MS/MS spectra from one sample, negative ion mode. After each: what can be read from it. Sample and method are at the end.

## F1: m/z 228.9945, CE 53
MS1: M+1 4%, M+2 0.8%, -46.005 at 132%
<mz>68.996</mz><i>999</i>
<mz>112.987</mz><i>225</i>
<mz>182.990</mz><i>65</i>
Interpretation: Tentative composition C4H3F6O4-. Observed at 19.8 min.
Assigned peaks: 68.996 CF3-; 182.990 C3HF6O2-

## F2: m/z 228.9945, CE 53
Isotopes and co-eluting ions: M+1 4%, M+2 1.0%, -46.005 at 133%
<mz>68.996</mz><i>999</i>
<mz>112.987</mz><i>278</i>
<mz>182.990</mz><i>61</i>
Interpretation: Tentative composition C4H3F6O4-. Observed at 19.5 min.
Assigned peaks: 68.996 CF3-; 182.990 C3HF6O2-

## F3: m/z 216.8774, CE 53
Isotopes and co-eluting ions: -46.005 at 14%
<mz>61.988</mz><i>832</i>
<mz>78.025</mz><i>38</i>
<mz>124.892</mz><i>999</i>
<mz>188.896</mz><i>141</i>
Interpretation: Reads as inorganic or metal-containing ion. Observed at 19.8 min.

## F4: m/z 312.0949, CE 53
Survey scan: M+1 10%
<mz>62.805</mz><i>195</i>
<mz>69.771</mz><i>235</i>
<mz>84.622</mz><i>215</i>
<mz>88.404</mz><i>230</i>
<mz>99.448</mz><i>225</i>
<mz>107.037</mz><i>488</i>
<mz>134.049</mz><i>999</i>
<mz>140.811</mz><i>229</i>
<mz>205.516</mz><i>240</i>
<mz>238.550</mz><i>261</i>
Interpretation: [M+HCOO]- of C10H13N5O4; probably Adenosine, Nc1ncnc2c1ncn2C1OC(CO)C(O)C1O or a near isomer. Much of the strong signal is not assigned to this ion. Observed at 19.5 min.

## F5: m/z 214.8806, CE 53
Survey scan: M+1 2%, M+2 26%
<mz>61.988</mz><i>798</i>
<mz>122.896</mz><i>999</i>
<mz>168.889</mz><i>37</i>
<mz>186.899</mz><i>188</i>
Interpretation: Reads as inorganic or metal-containing ion. Observed at 19.6 min.

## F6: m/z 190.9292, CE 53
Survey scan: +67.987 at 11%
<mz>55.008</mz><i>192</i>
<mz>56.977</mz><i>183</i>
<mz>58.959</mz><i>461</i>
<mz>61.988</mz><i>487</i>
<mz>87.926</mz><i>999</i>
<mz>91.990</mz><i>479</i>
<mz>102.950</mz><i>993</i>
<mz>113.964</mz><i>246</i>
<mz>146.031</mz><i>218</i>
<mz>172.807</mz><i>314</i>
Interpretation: Reads as inorganic or metal-containing ion. Observed at 19.6 min.

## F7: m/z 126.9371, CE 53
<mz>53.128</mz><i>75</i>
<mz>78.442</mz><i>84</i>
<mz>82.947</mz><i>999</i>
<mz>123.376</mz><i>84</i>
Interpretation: Reads as inorganic or metal-containing ion. A better scan would help confirm this. Observed at 19.2 min.

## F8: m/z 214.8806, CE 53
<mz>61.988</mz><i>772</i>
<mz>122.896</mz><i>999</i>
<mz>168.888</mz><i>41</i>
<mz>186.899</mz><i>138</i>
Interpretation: Reads as inorganic or metal-containing ion. Observed at 19.2 min.

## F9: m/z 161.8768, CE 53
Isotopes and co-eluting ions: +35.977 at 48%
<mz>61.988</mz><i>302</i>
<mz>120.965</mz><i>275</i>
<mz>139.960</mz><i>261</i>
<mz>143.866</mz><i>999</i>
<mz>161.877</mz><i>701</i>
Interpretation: Reads as inorganic or metal-containing ion. Observed at 19.2 min.

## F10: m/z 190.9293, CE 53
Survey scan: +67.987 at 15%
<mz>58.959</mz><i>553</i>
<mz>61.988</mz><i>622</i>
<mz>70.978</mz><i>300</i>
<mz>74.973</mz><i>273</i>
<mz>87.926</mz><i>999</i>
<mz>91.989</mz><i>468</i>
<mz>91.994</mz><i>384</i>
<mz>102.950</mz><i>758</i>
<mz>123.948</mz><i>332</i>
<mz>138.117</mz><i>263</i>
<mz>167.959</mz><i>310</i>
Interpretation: Reads as inorganic or metal-containing ion. Observed at 19.2 min.

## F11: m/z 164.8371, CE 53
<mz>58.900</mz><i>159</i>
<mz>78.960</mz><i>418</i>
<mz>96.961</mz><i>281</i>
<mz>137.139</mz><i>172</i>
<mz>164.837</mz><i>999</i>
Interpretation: Reads as inorganic or metal-containing ion. Observed at 19.2 min.

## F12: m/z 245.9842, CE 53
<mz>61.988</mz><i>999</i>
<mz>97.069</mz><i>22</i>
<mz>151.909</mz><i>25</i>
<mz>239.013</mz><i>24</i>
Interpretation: Ranked ion formulas (unconfirmed): C4H9NO7PS- (score 0.56, explains 54%). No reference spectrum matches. Observed at 19.7 min.

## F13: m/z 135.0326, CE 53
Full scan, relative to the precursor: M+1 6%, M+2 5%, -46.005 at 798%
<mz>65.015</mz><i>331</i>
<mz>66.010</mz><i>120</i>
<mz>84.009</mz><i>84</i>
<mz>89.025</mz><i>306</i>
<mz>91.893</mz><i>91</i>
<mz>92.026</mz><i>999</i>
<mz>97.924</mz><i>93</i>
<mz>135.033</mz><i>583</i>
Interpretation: Mass differences fit HNCO to 92.026. No formula scored well. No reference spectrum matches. Observed at 19.8 min.

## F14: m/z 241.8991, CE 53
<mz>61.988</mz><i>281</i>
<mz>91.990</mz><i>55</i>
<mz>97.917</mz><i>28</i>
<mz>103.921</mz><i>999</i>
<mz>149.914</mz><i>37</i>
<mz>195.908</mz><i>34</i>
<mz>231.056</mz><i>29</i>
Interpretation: Reads as inorganic or metal-containing ion. Observed at 19.6 min.

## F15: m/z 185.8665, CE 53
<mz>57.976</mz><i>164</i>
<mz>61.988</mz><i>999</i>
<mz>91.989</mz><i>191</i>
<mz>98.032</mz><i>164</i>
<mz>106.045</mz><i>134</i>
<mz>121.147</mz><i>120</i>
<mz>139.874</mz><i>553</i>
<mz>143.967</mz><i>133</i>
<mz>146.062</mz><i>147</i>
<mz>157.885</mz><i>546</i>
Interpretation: Reads as inorganic or metal-containing ion. A better scan would help confirm this. Observed at 19.4 min.

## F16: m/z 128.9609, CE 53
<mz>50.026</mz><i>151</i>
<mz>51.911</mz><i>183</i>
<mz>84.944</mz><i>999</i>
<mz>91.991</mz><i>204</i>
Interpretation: Reads as inorganic or metal-containing ion. The spectrum may be mixed. Observed at 19.4 min.

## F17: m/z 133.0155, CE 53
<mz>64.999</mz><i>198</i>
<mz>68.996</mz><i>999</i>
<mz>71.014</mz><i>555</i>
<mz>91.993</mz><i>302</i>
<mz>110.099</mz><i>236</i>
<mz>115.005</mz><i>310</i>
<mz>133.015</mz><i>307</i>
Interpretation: Mass differences fit H2O to 115.005. Fragments with one fitting formula: 71.014 C3H3O2-. No formula scored well. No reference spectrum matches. The spectrum may be mixed. Observed at 19.5 min.

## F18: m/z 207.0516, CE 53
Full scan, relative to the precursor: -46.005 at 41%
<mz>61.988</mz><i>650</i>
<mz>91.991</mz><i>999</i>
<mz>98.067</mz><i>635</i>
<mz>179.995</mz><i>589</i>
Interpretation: Tentative composition C7H11O7-. A better scan would help confirm this. Much of the strong signal is not assigned to this ion. Observed at 19.4 min.

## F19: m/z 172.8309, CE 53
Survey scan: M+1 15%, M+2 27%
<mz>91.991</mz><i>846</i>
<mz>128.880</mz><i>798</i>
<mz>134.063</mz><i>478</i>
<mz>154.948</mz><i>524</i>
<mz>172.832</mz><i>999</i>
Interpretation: Reads as inorganic or metal-containing ion. A better scan would help confirm this. Observed at 19.3 min.

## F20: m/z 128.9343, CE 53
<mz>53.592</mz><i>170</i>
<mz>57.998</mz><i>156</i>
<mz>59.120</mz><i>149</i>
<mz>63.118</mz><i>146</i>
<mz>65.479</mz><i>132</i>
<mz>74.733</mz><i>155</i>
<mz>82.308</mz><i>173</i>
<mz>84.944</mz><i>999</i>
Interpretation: Reads as inorganic or metal-containing ion. A better scan would help confirm this. The spectrum may be mixed. Observed at 19.5 min.

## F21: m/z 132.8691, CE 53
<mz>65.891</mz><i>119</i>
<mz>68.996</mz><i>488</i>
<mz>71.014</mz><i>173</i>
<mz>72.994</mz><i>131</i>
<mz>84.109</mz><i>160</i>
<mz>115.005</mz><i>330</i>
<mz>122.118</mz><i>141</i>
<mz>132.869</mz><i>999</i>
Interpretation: No formula scored well. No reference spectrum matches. The spectrum may be mixed. Observed at 19.3 min.

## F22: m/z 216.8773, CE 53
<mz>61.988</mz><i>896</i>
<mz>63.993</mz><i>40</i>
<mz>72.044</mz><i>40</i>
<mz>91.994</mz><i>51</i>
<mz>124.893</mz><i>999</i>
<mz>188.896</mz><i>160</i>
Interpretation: Reads as inorganic or metal-containing ion. Observed at 19.4 min.

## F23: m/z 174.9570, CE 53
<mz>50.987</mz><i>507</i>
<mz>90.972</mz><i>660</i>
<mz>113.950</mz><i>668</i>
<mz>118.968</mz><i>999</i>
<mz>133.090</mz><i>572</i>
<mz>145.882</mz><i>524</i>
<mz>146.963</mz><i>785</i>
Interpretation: Reads as inorganic or metal-containing ion. Observed at 19.6 min.

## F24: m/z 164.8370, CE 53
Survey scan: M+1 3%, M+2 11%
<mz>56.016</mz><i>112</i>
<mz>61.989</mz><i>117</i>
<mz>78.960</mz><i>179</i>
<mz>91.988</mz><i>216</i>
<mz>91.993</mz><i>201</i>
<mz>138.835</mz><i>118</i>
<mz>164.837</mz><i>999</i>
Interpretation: Reads as inorganic or metal-containing ion. A better scan would help confirm this. Observed at 19.7 min.

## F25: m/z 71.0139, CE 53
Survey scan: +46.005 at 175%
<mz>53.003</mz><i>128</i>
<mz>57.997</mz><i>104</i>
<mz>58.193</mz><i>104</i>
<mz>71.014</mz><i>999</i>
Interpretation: Tentative composition C3H3O2-. A better scan would help confirm this. Observed at 19.6 min.

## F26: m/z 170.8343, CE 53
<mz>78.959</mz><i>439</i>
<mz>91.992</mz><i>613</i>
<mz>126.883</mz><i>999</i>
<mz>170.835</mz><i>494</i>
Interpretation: Reads as inorganic or metal-containing ion. The spectrum may be mixed. Observed at 19.2 min.

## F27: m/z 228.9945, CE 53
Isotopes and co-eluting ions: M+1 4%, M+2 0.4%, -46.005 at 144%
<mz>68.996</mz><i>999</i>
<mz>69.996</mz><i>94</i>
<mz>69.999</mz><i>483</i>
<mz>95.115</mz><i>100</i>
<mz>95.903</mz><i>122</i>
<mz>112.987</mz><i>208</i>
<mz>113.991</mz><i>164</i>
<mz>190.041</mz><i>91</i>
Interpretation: Tentative composition C4H3F6O4-. A better scan would help confirm this. Observed at 19.4 min.
Assigned peaks: 68.996 CF3-

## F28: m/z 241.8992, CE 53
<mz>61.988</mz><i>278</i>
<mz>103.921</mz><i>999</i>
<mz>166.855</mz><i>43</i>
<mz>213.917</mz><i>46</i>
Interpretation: Reads as inorganic or metal-containing ion. Observed at 19.2 min.

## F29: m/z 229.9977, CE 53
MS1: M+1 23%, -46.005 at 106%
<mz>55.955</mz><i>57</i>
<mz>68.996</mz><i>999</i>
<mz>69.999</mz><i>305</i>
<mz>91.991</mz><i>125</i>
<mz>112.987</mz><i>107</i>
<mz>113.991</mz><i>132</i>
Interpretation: Tentative composition C4H3F6O4-. The selected precursor is its M+1 isotope peak. Observed at 19.8 min.

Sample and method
Acquired on: Thermo Q Exactive Orbitrap
Run type: pooled QC
Sample metadata: sample source: Quality Control; treatment group: Quality Control; chromatography: HILIC; Merck SeQuant ZIC-HILIC (150 x 2.1 mm, 5 µm); material: Duodenum
Study: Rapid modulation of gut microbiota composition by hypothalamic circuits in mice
